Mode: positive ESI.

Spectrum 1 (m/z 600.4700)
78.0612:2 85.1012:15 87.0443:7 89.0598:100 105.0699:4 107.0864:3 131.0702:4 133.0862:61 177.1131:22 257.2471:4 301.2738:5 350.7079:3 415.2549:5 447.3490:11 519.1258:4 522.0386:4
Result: Likely Polidocanol, CCCCCCCCCCCCOCCOCCOCCOCCOCCOCCOCCOCCOCCO or a close isomer (C30H62O10, [M+NH4]+). Class: Organooxygen compounds. It comes off at 10.9 min.
Ranked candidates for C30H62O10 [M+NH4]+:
- 0.84 Polidocanol, CCCCCCCCCCCCOCCOCCOCCOCCOCCOCCOCCOCCOCCO
- 0.16 none of these
Peak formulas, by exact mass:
- 85.1012 C6H13+
- 87.0443 C4H7O2+
- 89.0598 C4H9O2+
- 131.0702 C6H11O3+
- 133.0862 C6H13O3+
- 177.1131 C8H17O4+
- 301.2738 C18H37O3+
- 415.2549 C18H39O10+ loss of C12H27N

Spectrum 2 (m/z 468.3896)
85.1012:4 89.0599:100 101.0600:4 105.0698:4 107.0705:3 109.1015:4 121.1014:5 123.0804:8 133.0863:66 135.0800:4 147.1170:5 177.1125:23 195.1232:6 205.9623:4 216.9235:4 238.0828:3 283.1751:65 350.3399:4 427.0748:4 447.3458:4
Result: C24H54NO7+; most likely C24H50O7 as [M+NH4]+. No structure assigned. Class: Organooxygen compounds. It comes off at 10.8 min.
Ranked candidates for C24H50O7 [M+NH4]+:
- 0.38 Hexaethylene glycol monododecyl ether, CCCCCCCCCCCCOCCOCCOCCOCCOCCOCCO
- 0.05 CCCCCCCCCCC(C)OCCOCCOCCOCCOCCOCCO (in silico)
- 0.57 none of these
Peak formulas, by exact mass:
- 85.1012 C6H13+
- 105.0698 C8H9+
- 109.1015 C8H13+
- 121.1014 C9H13+
- 123.0804 C8H11O+
- 135.0800 C9H11O+
- 147.1170 C11H15+
- 195.1232 C8H19O5+
- 283.1751 C12H27O7+ loss of C12H27N

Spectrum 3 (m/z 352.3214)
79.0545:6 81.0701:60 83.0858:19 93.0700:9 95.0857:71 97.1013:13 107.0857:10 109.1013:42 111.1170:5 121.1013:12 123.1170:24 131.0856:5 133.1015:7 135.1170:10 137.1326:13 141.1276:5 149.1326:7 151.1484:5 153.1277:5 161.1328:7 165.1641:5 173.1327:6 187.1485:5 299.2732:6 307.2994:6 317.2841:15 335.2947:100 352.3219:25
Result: Tentatively the lipid FA 22:3 (C22H38O2, [M+NH4]+). It comes off at 11.0 min.
Peak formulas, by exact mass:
- 79.0545 C6H7+
- 81.0701 C6H9+
- 83.0858 C6H11+
- 93.0700 C7H9+
- 95.0857 C7H11+
- 97.1013 C7H13+
- 107.0857 C8H11+
- 109.1013 C8H13+
- 111.1170 C8H15+
- 121.1013 C9H13+
- 123.1170 C9H15+
- 131.0856 C10H11+
- 133.1015 C10H13+
- 135.1170 C10H15+
- 137.1326 C10H17+
- 141.1276 C9H17O+
- 149.1326 C11H17+
- 151.1484 C11H19+
- 153.1277 C10H17O+ loss of C12H25NO
- 161.1328 C12H17+ loss of C10H25NO2
- 165.1641 C12H21+ loss of C10H21NO2
- 173.1327 C13H17+ loss of C9H25NO2
- 187.1485 C14H19+ loss of C8H23NO2
- 299.2732 C22H35+ loss of 2 H2O + NH3
- 307.2994 C21H39O+ loss of CH3NO
- 317.2841 C22H37O+ loss of H2O + NH3
- 335.2947 C22H39O2+ loss of NH3
- 352.3219 C22H42NO2+ precursor

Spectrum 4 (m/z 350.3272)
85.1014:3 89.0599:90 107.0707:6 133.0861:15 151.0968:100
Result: Tentatively 2-[2-(2-tridecoxyethoxy)ethoxy]ethanol, CCCCCCCCCCCCCOCCOCCOCCO or a related isomer (C19H40O4, [M+NH4]+). Class: Organooxygen compounds. It comes off at 11.1 min.
Ranked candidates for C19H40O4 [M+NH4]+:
- 0.50 2-[2-(2-tridecoxyethoxy)ethoxy]ethanol, CCCCCCCCCCCCCOCCOCCOCCO
- 0.09 2-[2-(2-tridecan-2-yloxyethoxy)ethoxy]ethanol, CCCCCCCCCCCC(C)OCCOCCOCCO
- 0.41 none of these
Peak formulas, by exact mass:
- 107.0707 C4H11O3+
- 151.0968 C6H15O4+ loss of C13H29N

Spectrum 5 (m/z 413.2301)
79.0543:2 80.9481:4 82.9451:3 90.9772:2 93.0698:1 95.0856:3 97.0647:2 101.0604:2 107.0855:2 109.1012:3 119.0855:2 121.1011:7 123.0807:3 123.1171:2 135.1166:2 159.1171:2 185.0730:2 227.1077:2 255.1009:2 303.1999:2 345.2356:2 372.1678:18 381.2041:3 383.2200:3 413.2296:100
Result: Ion formula probably C23H34NaO5+. A better scan would help confirm this. It comes off at 10.8 min.

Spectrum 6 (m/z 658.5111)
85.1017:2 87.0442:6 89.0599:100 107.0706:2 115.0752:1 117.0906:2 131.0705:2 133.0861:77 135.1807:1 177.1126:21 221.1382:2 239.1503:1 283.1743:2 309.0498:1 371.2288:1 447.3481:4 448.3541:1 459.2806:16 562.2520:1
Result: C33H72NO11+; most likely C33H68O11 as [M+NH4]+. No structure assigned. Class: Organooxygen compounds. It comes off at 11.0 min.
Ranked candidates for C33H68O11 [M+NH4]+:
- 0.23 C13-Alcohol-10-ethoxylate, CCCCCCCCCCCCCOCCOCCOCCOCCOCCOCCOCCOCCOCCOCCO
- 0.20 CCCCCCCCCCCC(C)OCCOCCOCCOCCOCCOCCOCCOCCOCCOCCO
- 0.05 CC(C)CCCCCCCCCCOCCOCCOCCOCCOCCOCCOCCOCCOCCOCCO
- 0.52 none of these
Peak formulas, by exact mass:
- 87.0442 C4H7O2+
- 89.0599 C4H9O2+
- 133.0861 C6H13O3+
- 177.1126 C8H17O4+
- 459.2806 C20H43O11+ loss of C13H29N

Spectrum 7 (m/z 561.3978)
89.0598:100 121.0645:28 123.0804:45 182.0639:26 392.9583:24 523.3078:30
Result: Tentatively Octaethylene glycol monododecyl ether, CCCCCCCCCCCCOCCOCCOCCOCCOCCOCCOCCOCCO or a related isomer (C28H58O9, [M+Na]+). It comes off at 10.9 min.
Ranked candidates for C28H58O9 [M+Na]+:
- 0.57 Octaethylene glycol monododecyl ether, CCCCCCCCCCCCOCCOCCOCCOCCOCCOCCOCCOCCO
- 0.43 none of these
Peak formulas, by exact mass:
- 89.0598 C4H9O2+
- 121.0645 C8H9O+
- 123.0804 C8H11O+

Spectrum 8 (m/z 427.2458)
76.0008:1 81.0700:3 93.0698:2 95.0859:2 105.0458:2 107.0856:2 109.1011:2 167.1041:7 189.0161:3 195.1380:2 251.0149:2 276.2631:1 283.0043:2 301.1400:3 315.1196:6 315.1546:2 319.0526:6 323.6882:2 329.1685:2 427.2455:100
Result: Ion formula probably C24H36NaO5+. It comes off at 11.0 min.
Peak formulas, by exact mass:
- 81.0700 C6H9+
- 93.0698 C7H9+
- 95.0859 C7H11+
- 107.0856 C8H11+
- 109.1011 C8H13+
- 167.1041 C8H16NaO2+
- 189.0161 C8H6NaO4+
- 195.1380 C12H19O2+
- 301.1400 C16H22NaO4+ loss of C8H14O
- 315.1196 C16H20NaO5+ loss of C8H16
- 427.2455 C24H36NaO5+ precursor

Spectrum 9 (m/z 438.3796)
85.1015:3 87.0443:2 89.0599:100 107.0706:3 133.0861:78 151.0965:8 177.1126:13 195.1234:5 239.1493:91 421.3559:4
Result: C23H52NO6+; most likely C23H48O6 as [M+NH4]+. No structure assigned. Class: Organooxygen compounds. It comes off at 11.1 min.
Ranked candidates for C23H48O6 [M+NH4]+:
- 0.20 2-[2-[2-[2-(2-tridecoxyethoxy)ethoxy]ethoxy]ethoxy]ethanol, CCCCCCCCCCCCCOCCOCCOCCOCCOCCO
- 0.11 CCCCCCCCCCCC(C)OCCOCCOCCOCCOCCO (in silico)
- 0.69 none of these
Peak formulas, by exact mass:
- 151.0965 C6H15O4+
- 195.1234 C8H19O5+
- 239.1493 C10H23O6+ loss of C13H29N

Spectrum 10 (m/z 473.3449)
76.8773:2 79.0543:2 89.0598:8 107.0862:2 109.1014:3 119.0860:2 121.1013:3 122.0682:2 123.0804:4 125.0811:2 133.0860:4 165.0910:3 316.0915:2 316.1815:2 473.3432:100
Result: C24H50NaO7+; most likely C24H50O7 as [M+Na]+. No structure assigned. Class: Organooxygen compounds. Another ion of the same compound would help confirm this. It comes off at 10.8 min.
Peak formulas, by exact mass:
- 79.0543 C6H7+
- 107.0862 C8H11+
- 109.1014 C8H13+
- 119.0860 C9H11+
- 121.1013 C9H13+
- 123.0804 C8H11O+
- 165.0910 C10H13O2+
- 473.3432 C24H50NaO7+ precursor

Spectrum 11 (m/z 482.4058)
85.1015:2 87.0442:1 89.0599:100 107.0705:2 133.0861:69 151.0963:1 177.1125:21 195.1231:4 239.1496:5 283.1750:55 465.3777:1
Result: C25H56NO7+; most likely C25H52O7 as [M+NH4]+. No structure assigned. Class: Organooxygen compounds. It comes off at 11.1 min.
Ranked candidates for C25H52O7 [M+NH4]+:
- 0.27 CCCCCCCCCCCCCOCCOCCOCCOCCOCCOCCO
- 0.08 CCCCCCCCCCCC(C)OCCOCCOCCOCCOCCOCCO (in silico)
- 0.65 none of these
Peak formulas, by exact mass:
- 195.1231 C8H19O5+
- 239.1496 C10H23O6+
- 283.1750 C12H27O7+ loss of C13H29N

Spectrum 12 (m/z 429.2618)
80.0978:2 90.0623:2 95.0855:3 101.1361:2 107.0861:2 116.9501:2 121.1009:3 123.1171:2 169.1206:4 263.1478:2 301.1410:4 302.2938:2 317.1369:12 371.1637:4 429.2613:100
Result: Ion formula probably C24H38NaO5+. It comes off at 11.0 min.
Peak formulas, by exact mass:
- 95.0855 C7H11+
- 107.0861 C8H11+
- 121.1009 C9H13+
- 123.1171 C9H15+
- 169.1206 C8H18NaO2+
- 301.1410 C16H22NaO4+ loss of C8H16O
- 317.1369 C16H22NaO5+ loss of C8H16
- 429.2613 C24H38NaO5+ precursor

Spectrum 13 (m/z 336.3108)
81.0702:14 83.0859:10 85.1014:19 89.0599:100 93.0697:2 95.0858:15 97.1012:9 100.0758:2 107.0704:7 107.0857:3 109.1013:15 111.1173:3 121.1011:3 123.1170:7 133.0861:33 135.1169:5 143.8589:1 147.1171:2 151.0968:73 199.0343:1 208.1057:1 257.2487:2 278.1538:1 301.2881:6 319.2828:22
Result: Likely Triethylene Glycol Monododecyl Ether, CCCCCCCCCCCCOCCOCCOCCO or a close isomer (C18H38O4, [M+NH4]+). Class: Organooxygen compounds. It comes off at 10.9 min.
Ranked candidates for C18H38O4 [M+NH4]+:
- 0.70 Triethylene Glycol Monododecyl Ether, CCCCCCCCCCCCOCCOCCOCCO
- 0.06 2-[2-[2-(10-methylundecoxy)ethoxy]ethoxy]ethanol, CC(C)CCCCCCCCCOCCOCCOCCO
- 0.05 2-[2-[2-(3-methylundecoxy)ethoxy]ethoxy]ethanol, CCCCCCCCC(C)CCOCCOCCOCCO
- 0.04 2-[2-[2-(9-methylundecoxy)ethoxy]ethoxy]ethanol, CCC(C)CCCCCCCCOCCOCCOCCO
- 0.03 2-[2-[2-(5-methylundecoxy)ethoxy]ethoxy]ethanol, CCCCCCC(C)CCCCOCCOCCOCCO
- 0.12 none of these
Peak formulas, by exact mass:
- 81.0702 C6H9+
- 83.0859 C6H11+
- 85.1014 C6H13+
- 95.0858 C7H11+
- 97.1012 C7H13+
- 107.0704 C4H11O3+
- 109.1013 C8H13+
- 123.1170 C9H15+
- 135.1169 C10H15+
- 151.0968 C6H15O4+ loss of C12H27N

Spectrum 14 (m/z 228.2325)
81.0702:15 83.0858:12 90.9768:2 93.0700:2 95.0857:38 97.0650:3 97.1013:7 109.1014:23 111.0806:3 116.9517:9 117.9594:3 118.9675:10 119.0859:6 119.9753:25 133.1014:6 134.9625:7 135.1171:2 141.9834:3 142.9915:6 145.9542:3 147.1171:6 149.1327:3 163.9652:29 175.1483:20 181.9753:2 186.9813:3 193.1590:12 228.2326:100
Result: The ion is C14H30NO+. It comes off at 10.9 min.

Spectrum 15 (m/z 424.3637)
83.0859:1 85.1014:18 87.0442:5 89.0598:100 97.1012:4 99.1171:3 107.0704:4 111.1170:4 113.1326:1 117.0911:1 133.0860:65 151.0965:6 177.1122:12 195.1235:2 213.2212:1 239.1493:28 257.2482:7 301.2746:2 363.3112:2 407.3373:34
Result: Likely Laureth-5, CCCCCCCCCCCCOCCOCCOCCOCCOCCO or a close isomer (C22H46O6, [M+NH4]+). Class: Organooxygen compounds. It comes off at 10.9 min.
Ranked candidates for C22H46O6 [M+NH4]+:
- 0.82 Laureth-5, CCCCCCCCCCCCOCCOCCOCCOCCOCCO
- 0.18 none of these
Peak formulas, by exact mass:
- 85.1014 C6H13+
- 87.0442 C4H7O2+
- 151.0965 C6H15O4+
- 239.1493 C10H23O6+ loss of C12H27N
- 407.3373 C22H47O6+ loss of NH3

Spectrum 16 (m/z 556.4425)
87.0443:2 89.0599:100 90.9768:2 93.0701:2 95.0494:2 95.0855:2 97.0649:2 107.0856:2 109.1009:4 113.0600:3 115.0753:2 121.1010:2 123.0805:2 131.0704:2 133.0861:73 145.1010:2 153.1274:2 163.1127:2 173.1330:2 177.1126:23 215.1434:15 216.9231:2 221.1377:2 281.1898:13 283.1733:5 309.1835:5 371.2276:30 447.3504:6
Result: Likely Octaethylene glycol monododecyl ether, CCCCCCCCCCCCOCCOCCOCCOCCOCCOCCOCCOCCO or a close isomer (C28H58O9, [M+NH4]+). Class: Organooxygen compounds. It comes off at 10.8 min.
Ranked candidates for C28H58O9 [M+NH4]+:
- 0.72 Octaethylene glycol monododecyl ether, CCCCCCCCCCCCOCCOCCOCCOCCOCCOCCOCCOCCO
- 0.28 none of these
Peak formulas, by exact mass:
- 89.0599 C4H9O2+
- 109.1009 C8H13+
- 133.0861 C6H13O3+
- 177.1126 C8H17O4+
- 215.1434 C15H19O+
- 281.1898 C20H25O+
- 371.2276 C16H35O9+ loss of C12H27N

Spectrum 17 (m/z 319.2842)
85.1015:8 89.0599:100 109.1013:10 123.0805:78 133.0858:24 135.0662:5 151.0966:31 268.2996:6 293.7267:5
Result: Ion formula probably C18H39O4+. Class: Organooxygen compounds. It comes off at 10.9 min.
Peak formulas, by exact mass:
- 85.1015 C6H13+
- 109.1013 C8H13+
- 123.0805 C8H11O+ loss of C10H28O3
- 135.0662 C5H11O4+ loss of C13H28
- 151.0966 C6H15O4+ loss of C12H24

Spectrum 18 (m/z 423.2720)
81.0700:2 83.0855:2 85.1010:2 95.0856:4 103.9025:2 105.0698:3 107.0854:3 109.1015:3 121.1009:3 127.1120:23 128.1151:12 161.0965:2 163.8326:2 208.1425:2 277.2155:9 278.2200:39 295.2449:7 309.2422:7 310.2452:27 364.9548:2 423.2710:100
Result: Ion formula probably C22H40NaO6+. It comes off at 11.1 min.

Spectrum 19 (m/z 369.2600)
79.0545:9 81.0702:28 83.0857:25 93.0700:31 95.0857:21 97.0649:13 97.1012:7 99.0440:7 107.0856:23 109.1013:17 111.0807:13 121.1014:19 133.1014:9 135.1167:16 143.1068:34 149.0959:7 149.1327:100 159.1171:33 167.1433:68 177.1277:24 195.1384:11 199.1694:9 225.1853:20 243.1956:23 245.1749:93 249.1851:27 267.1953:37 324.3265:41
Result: Low-mass fragments fit 167.1433 C11H19O+, 159.1171 C12H15+, 149.1327 C11H17+, 143.1068 C8H15O2+, 135.1167 C10H15+, 133.1014 C10H13+, 121.1014 C9H13+, 111.0807 C7H11O+, 109.1013 C8H13+, 107.0856 C8H11+, 97.1012 C7H13+, 97.0649 C6H9O+, 95.0857 C7H11+, 93.0700 C7H9+, 83.0857 C6H11+, 81.0702 C6H9+, 79.0545 C6H7+. It comes off at 10.9 min.

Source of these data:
Organism or sample type: Pseudo-nitzschia delicatissima
Instrument: Q-Exactive
Study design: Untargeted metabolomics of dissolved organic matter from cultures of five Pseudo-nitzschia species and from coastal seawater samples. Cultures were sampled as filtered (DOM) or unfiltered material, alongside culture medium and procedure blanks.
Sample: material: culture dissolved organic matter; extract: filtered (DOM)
Project: Pseudonitzschia Metabolomes
